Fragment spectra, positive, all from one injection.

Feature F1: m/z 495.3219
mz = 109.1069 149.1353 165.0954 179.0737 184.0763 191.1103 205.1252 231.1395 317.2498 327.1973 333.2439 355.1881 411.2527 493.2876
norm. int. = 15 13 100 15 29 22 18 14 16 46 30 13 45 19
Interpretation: Best ion formula, uncertain: C23H48N2O7P+. Another ion of the same compound would help confirm this. Eluted at 6.4 min.

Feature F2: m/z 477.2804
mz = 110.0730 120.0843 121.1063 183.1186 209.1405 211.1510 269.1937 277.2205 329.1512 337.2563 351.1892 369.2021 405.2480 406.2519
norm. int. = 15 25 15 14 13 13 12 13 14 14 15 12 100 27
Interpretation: Tentative formulas, best first: C26H41N2O4S+ (81% of fragment height). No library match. Eluted at 4.5 min.

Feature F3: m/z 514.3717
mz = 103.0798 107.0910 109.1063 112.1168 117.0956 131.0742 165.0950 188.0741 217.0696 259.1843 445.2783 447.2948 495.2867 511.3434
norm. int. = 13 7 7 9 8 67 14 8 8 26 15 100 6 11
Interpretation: Best ion formula, uncertain: C28H52NO7+. Eluted at 5.3 min.

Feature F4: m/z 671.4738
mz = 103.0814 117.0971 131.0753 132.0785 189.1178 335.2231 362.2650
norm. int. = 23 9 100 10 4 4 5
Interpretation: Tentative formulas, best first: C34H69N2NaO7P+ (67% of fragment height). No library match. Eluted at 6.2 min.

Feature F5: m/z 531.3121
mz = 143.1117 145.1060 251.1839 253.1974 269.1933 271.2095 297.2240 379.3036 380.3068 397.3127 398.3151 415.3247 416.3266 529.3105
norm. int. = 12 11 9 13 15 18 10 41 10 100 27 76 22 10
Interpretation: Best ion formula, uncertain: C27H48O8P+. A better scan would help confirm this. Eluted at 4.8 min.

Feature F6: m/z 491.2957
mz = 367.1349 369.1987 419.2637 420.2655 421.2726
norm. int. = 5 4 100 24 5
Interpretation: Tentative formulas, best first: C27H43N2O4S+ (77% of fragment height). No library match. Eluted at 4.7 min.

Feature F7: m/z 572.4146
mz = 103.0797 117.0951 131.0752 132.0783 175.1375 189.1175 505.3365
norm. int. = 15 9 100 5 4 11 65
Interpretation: Best ion formula, uncertain: C31H58NO8+. The call may need more than this one scan. (p = 0.60). Eluted at 5.5 min.

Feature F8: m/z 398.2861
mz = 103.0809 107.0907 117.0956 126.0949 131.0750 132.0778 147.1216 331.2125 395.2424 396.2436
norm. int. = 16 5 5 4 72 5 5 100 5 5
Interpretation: Tentative formulas, best first: C21H40N3O2S+ (61% of fragment height). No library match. Eluted at 4.5 min.

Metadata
Species: Mus musculus
Mass spectrometer: impact
Run details: health: healthy; extract: 50% methanol; latitude and longitude as deposited: 32.84 N, 117.26 W; material: feces; time: day 3 post-infection; treatment: uninfected control; infection phase: post; method: LC-MS C18 positive ESI, maXis Impact
MassIVE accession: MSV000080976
